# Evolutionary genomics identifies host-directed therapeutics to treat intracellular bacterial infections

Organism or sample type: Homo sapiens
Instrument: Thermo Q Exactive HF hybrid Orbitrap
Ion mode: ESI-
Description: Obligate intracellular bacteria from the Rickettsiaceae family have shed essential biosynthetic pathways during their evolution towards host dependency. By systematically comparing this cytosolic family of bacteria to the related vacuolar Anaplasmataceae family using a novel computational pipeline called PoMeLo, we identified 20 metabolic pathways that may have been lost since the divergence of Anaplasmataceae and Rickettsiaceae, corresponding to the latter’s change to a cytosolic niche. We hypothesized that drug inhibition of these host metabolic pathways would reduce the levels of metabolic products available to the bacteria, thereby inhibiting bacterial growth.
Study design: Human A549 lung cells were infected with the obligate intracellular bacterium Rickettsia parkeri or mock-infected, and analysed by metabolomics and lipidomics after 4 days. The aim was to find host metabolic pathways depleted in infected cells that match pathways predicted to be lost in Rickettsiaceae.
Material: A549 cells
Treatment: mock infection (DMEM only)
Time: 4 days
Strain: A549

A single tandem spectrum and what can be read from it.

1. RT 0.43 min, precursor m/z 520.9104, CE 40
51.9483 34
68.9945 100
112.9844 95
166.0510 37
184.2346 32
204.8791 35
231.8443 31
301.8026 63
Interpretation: Reads as inorganic or metal-containing ion. Confidence 0.65.
